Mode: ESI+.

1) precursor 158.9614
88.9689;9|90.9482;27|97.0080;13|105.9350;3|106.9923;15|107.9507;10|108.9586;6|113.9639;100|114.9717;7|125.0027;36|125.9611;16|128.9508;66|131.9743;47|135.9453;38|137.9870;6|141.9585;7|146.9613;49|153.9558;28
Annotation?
Reads as inorganic or metal-containing ion. RT = 1.6 min

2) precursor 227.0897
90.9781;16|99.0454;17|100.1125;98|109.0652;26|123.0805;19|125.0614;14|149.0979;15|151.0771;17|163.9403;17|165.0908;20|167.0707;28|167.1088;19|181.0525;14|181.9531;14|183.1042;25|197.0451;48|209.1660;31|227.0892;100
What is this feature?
Ion formula probably C9H16NaO5+. The call may need more than this one scan. RT = 1.5 min

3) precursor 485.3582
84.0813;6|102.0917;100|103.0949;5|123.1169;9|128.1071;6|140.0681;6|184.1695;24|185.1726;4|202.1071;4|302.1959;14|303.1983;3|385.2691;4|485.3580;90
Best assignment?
[M+H]+ of C26H48N2O6, probably CC1(C)CC(OC(=O)CCC(=O)OC2CC(C)(C)N(CCO)C(C)(C)C2)CC(C)(C)N1CCO. Likely class: Piperidines. RT = 1.7 min.
Fragment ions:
84.0813: C5H10N+ tetrahydropyridinium (piperidine type)
102.0917: C5H12NO+
123.1169: C9H15+
128.1071: C7H14NO+
184.1695: C11H22NO+
302.1959: C15H28NO5+
385.2691: C20H37N2O5+
485.3580: precursor
Ranked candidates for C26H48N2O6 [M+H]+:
CC1(C)CC(OC(=O)CCC(=O)OC2CC(C)(C)N(CCO)C(C)(C)C2)CC(C)(C)N1CCO, p=0.71
CCON1C(C)(C)CC(OC(=O)CCC(=O)OC2CC(C)(C)N(OCC)C(C)(C)C2)CC1(C)C, p=0.04
other, p=0.25

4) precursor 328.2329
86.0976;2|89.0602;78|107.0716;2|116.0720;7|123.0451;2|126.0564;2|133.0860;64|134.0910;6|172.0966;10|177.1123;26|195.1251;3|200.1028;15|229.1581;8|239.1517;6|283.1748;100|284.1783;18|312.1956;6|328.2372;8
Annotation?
Tentatively CCOCCOCCOCCOCCOCCOCCO (C14H30O7, [M+NH4]+). Likely class: Organooxygen compounds. RT = 1.5 min.
Fragment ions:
89.0602: C4H9O2+
133.0860: C6H13O3+
172.0966: C8H14NO3+
177.1123: C8H17O4+
283.1748: C12H27O7+ (loss of C2H7N)
328.2372: precursor
Ranked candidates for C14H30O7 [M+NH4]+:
CCOCCOCCOCCOCCOCCOCCO, p=0.60
other, p=0.40

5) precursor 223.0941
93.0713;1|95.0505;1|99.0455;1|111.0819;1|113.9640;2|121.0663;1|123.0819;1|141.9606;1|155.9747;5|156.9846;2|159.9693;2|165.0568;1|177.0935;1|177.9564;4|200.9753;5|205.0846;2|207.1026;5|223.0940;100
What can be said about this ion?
Ion formula C10H16NaO4+; adduct and structure open. This scan alone may not settle the call. RT = 1.5 min

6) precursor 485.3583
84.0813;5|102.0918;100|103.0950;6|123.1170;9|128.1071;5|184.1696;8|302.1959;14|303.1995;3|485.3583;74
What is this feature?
[M+H]+ of C26H48N2O6, probably CC1(C)CC(OC(=O)CCC(=O)OC2CC(C)(C)N(CCO)C(C)(C)C2)CC(C)(C)N1CCO. Likely class: Piperidines. RT = 1.6 min.
Fragment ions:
84.0813: C5H10N+ tetrahydropyridinium (piperidine type)
102.0918: C5H12NO+
123.1170: C9H15+
128.1071: C7H14NO+
184.1696: C11H22NO+
302.1959: C15H28NO5+
485.3583: precursor
Ranked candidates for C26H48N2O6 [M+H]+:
CC1(C)CC(OC(=O)CCC(=O)OC2CC(C)(C)N(CCO)C(C)(C)C2)CC(C)(C)N1CCO, p=0.72
CCON1C(C)(C)CC(OC(=O)CCC(=O)OC2CC(C)(C)N(OCC)C(C)(C)C2)CC1(C)C, p=0.04
other, p=0.24

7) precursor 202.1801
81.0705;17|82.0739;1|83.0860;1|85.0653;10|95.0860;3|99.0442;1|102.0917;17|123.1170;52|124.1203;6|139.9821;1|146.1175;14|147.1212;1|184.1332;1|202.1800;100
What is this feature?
[M+H]+ of C11H23NO2, probably 4-Hydroxy-1-(2-hydroxyethyl)-2,2,6,6-tetramethylpiperidine, CC1(C)CC(O)CC(C)(C)N1CCO. RT = 1.6 min.
Fragment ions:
81.0705: C6H9+
85.0653: C5H9O+
95.0860: C7H11+
102.0917: C5H12NO+
123.1170: C9H15+ (loss of C2H9NO2)
146.1175: C7H16NO2+ (loss of C4H8)
202.1800: precursor
Ranked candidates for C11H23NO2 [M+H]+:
4-Hydroxy-1-(2-hydroxyethyl)-2,2,6,6-tetramethylpiperidine, CC1(C)CC(O)CC(C)(C)N1CCO, p=0.78
1-(1-hydroxyethyl)-2,2,6,6-tetramethylpiperidin-4-ol, CC(O)N1C(C)(C)CC(O)CC1(C)C, p=0.05
other, p=0.17

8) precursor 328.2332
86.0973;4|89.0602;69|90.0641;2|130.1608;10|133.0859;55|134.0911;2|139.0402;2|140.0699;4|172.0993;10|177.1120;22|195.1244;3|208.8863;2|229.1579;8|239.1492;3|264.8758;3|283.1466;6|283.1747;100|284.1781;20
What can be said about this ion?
Tentatively CCOCCOCCOCCOCCOCCOCCO (C14H30O7, [M+NH4]+). Likely class: Organooxygen compounds. RT = 1.4 min.
Fragment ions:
89.0602: C4H9O2+
133.0859: C6H13O3+
177.1120: C8H17O4+
283.1747: C12H27O7+ (loss of C2H7N)
Ranked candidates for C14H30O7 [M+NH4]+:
CCOCCOCCOCCOCCOCCOCCO, p=0.61
other, p=0.39

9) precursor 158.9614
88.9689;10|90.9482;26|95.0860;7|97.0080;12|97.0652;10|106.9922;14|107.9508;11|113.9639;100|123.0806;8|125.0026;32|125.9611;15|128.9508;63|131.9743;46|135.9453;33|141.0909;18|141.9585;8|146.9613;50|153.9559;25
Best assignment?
Reads as inorganic or metal-containing ion. RT = 1.5 min

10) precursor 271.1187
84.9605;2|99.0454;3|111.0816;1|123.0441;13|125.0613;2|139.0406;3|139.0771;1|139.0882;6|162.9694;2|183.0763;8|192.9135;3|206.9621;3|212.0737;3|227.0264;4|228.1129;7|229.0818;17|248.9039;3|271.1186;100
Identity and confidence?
Mass differences fit HNCO to 228.1129, C6H10O4 to 125.0613. Low-mass fragments fit 123.0441 C7H7O2+. RT = 1.6 min

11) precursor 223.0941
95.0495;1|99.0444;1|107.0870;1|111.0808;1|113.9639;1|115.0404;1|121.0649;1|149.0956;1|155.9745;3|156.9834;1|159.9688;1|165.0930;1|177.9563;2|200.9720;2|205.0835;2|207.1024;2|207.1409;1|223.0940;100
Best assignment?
Ion C10H16NaO4+, likely [M+Na]+ of C10H16O4; structure open. RT = 1.6 min

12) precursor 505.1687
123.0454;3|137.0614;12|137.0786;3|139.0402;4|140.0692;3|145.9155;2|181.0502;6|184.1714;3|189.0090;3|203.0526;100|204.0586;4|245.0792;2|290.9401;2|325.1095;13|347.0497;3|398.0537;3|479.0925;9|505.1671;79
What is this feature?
[M+Na]+ of C23H30O11; a weak lead is Hovetrichoside A, COc1cc(C(CO)C(OC2OC(CO)C(O)C(O)C2O)c2ccc(O)c(OC)c2)ccc1O or something close to it. This scan alone may not settle the call. RT = 1.6 min.
Fragment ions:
181.0502: C9H9O4+
203.0526: C6H12NaO6+
505.1671: precursor

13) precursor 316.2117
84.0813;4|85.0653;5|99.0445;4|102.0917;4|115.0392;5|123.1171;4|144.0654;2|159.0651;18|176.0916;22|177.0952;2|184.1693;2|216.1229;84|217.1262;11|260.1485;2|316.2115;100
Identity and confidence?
Tentatively COC(=O)CCC(=O)OCCN1C(C)(C)CC(O)CC1(C)C (C16H29NO5, [M+H]+). RT = 1.5 min.
Fragment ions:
84.0813: C5H10N+
85.0653: C5H9O+
99.0445: C5H7O2+
102.0917: C5H12NO+
115.0392: C5H7O3+
123.1171: C9H15+
159.0651: C7H11O4+
176.0916: C7H14NO4+
216.1229: C10H18NO4+
316.2115: precursor
Ranked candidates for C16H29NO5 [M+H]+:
COC(=O)CCC(=O)OCCN1C(C)(C)CC(O)CC1(C)C, p=0.65
C=C(CC(=O)OC)OOCCN1C(C)(C)CC(O)CC1(C)C, p=0.06
COC(=O)CCC(=O)OCCN1C(C)(C)CCC(O)C1(C)C, p=0.03
other, p=0.26

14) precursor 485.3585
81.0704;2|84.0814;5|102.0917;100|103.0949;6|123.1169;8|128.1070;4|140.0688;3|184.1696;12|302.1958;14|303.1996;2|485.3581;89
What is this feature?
[M+H]+ of C26H48N2O6, probably CC1(C)CC(OC(=O)CCC(=O)OC2CC(C)(C)N(CCO)C(C)(C)C2)CC(C)(C)N1CCO. Likely class: Piperidines. RT = 1.5 min.
Fragment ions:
84.0814: C5H10N+ tetrahydropyridinium (piperidine type)
102.0917: C5H12NO+
123.1169: C9H15+
128.1070: C7H14NO+
184.1696: C11H22NO+
302.1958: C15H28NO5+
485.3581: precursor
Ranked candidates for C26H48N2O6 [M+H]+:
CC1(C)CC(OC(=O)CCC(=O)OC2CC(C)(C)N(CCO)C(C)(C)C2)CC(C)(C)N1CCO, p=0.72
CCON1C(C)(C)CC(OC(=O)CCC(=O)OC2CC(C)(C)N(OCC)C(C)(C)C2)CC1(C)C, p=0.04
other, p=0.24

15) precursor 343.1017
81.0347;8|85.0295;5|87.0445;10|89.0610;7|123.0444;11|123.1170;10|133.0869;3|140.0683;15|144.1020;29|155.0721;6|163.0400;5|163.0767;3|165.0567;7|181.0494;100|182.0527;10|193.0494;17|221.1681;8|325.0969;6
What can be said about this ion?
Ion C15H19O9+, likely [M+H]+ of C15H18O9; structure open. RT = 1.5 min.
Fragment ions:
85.0295: C4H5O2+
87.0445: C4H7O2+
123.0444: C7H7O2+
123.1170: C9H15+
163.0400: C9H7O3+
181.0494: C9H9O4+
193.0494: C10H9O4+

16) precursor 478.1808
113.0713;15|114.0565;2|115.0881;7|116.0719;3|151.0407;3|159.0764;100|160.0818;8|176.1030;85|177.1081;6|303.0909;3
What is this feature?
Low-mass fragments fit 159.0764 C6H11N2O3+, 113.0713 C5H9N2O+. RT = 1.4 min

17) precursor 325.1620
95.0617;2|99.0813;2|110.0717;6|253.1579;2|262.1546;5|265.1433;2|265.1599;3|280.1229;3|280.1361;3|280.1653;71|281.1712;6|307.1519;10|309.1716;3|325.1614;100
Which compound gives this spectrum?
Ion C15H26NaO6+, likely [M+Na]+ of C15H26O6; structure open. This scan alone may not settle the call. RT = 1.7 min.
Fragment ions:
307.1519: C15H24NaO5+ (loss of H2O)
325.1614: precursor

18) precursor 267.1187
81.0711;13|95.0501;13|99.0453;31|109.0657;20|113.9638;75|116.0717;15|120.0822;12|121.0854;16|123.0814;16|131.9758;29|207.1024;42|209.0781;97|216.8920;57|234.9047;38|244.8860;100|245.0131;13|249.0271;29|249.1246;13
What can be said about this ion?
Low-mass fragments fit 109.0657 C7H9O+. RT = 1.5 min

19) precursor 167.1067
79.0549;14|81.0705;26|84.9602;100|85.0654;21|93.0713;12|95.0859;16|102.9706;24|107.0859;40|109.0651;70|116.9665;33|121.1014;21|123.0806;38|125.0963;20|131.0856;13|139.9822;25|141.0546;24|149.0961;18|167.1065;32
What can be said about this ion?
Mass differences fit H2O to 149.0961, C2H2O to 125.0963, CH2O2 to 121.1014, C2H4O2 to 107.0859. Low-mass fragments fit 149.0961 C10H13O+, 125.0963 C8H13O+, 123.0806 C8H11O+, 121.1014 C9H13+, 109.0651 C7H9O+, 107.0859 C8H11+, 95.0859 C7H11+, 85.0654 C5H9O+, 81.0705 C6H9+, 79.0549 C6H7+. RT = 1.4 min

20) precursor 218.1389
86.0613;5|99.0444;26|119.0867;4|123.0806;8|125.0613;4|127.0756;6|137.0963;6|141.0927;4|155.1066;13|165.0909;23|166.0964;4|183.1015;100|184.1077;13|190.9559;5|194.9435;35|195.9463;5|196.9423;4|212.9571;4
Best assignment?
Ion C10H20NO4+, likely [M+NH4]+ of C10H16O4; structure open. This scan alone may not settle the call. RT = 1.4 min.
Fragment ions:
99.0444: C5H7O2+
123.0806: C8H11O+ (loss of C2H9NO3)
127.0756: C7H11O2+ (loss of C3H9NO2)
137.0963: C9H13O+ (loss of CH7NO3)
155.1066: C9H15O2+ (loss of CH5NO2)
165.0909: C10H13O2+ (loss of 2 H2O + NH3)
183.1015: C10H15O3+ (loss of H2O + NH3)
Ranked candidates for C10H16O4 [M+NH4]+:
6,9-dioxo-decanoic acid, CC(=O)CCC(=O)CCCCC(=O)O, p=0.21
other, p=0.79

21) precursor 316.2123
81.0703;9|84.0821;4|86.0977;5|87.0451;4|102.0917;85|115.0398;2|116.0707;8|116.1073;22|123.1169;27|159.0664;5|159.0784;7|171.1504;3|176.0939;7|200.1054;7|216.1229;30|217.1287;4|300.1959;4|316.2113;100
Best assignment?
[M+H]+ of C16H29NO5; a weak lead is COC(=O)CCC(=O)OCCN1C(C)(C)CC(O)CC1(C)C or something close to it. RT = 1.6 min.
Fragment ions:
81.0703: C6H9+
87.0451: C4H7O2+
102.0917: C5H12NO+
116.0707: C5H10NO2+
116.1073: C6H14NO+
123.1169: C9H15+
159.0664: C7H11O4+
216.1229: C10H18NO4+
316.2113: precursor
Ranked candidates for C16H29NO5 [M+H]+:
COC(=O)CCC(=O)OCCN1C(C)(C)CC(O)CC1(C)C, p=0.32
C=C(CC(=O)OC)OOCCN1C(C)(C)CC(O)CC1(C)C, p=0.06
COC(=O)CCC(=O)OCCN1C(C)(C)CCC(O)C1(C)C, p=0.05
COC(=O)CCC(=O)OC1CC(C)(C)N(CCO)C(C)(C)C1 (in silico), p=0.03
other, p=0.54

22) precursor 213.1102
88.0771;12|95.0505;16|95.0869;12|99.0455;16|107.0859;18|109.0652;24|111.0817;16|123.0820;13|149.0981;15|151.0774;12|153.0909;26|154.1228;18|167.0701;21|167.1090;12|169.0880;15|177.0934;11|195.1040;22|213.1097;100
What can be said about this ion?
Ion formula probably C9H18NaO4+. The call may need more than this one scan. RT = 1.5 min

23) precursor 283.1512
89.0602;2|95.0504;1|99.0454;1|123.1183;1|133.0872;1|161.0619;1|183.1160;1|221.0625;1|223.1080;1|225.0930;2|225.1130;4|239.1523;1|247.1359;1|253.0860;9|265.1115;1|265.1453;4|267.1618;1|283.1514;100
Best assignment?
Ion formula probably C13H24NaO5+. This scan alone may not settle the call. RT = 1.7 min

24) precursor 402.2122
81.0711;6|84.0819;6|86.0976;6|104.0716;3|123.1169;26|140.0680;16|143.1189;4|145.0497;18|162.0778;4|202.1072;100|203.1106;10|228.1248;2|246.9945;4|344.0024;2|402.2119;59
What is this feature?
Ion C19H32NO8+, likely [M+H]+ of C19H31NO8; structure open. This scan alone may not settle the call. RT = 1.6 min.
Fragment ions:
123.1169: C9H15+
145.0497: C6H9O4+
202.1072: C9H16NO4+
402.2119: precursor
Ranked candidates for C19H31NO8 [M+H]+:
CC1(C)CC(OC(=O)CCC(=O)O)CC(C)(C)N1CCOC(=O)CCC(=O)O (in silico), p=0.17
other, p=0.83

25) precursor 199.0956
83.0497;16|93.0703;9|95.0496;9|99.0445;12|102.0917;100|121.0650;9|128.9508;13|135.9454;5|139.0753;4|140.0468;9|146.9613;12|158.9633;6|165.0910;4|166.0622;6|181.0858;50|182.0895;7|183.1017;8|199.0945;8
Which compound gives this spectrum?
Ion C10H15O4+, likely [M+H]+ of C10H14O4; structure open. Some main peaks are unassigned, so the spectrum may be mixed. RT = 1.5 min

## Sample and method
Listed for the study as a whole: Homo sapiens, environmental samples
Acquired on: Orbitrap (Q-Exactive)
Preparation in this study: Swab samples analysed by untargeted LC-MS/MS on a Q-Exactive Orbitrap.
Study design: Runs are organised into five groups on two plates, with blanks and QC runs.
Material: swab
Accession: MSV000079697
